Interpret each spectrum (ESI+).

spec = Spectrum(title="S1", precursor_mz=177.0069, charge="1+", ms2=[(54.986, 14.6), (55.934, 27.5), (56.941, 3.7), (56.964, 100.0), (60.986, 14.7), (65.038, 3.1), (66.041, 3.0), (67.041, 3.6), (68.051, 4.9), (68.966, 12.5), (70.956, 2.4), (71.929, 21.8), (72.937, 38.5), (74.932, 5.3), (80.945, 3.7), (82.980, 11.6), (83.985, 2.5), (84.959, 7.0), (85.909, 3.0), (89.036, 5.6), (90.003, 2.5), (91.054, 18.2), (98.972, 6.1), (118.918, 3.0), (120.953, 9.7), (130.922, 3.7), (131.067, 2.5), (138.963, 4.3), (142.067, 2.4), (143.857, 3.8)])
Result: Likely inorganic or metal-containing ion. tR 58 s.

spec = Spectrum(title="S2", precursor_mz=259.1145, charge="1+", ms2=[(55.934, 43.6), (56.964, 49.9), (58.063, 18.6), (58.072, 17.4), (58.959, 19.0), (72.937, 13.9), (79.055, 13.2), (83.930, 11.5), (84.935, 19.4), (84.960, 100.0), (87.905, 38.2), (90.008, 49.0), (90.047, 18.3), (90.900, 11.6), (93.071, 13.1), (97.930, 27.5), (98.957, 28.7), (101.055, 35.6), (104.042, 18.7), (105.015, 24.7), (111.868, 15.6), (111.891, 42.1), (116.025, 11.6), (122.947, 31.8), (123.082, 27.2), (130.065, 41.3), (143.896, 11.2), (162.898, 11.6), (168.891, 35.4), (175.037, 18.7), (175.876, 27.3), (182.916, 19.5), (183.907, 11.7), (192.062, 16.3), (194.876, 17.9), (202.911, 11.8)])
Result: Fragments with one fitting formula: 130.065 C9H8N+, 79.055 C6H7+. Often a marker: 130.065 (indole methylene); isomers are possible. No confident formula. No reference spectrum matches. tR 123 s.

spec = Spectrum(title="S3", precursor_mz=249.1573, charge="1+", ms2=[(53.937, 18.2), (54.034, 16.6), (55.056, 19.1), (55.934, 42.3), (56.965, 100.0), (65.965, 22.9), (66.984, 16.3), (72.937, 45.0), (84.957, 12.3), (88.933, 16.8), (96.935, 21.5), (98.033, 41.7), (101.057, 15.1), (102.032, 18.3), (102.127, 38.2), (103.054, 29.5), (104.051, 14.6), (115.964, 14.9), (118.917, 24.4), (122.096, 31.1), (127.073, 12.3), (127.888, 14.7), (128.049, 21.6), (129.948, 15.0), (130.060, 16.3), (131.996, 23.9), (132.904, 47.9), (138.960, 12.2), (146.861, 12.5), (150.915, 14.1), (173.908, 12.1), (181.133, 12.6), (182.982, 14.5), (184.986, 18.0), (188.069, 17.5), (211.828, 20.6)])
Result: Fragments with one fitting formula: 122.096 C8H12N+, 102.127 C6H16N+, 54.034 C3H4N+. No confident formula. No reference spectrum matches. tR 137 s.

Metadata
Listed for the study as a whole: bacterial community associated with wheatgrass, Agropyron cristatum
Instrument: Agilent iFunnel 6550 Q-ToF LC/MS System
Study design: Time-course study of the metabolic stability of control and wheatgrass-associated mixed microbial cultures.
Preparation in this study: Agilent Eclipse C18 column (1.8 um, 2.1x50 mm), water/acetonitrile gradient with 0.1% formic acid, 2-98% in 18 min, 0.4 mL/min; Agilent 6550 Q-ToF, positive mode MS/MS.
Sample: material: mixed microbial culture
Dataset: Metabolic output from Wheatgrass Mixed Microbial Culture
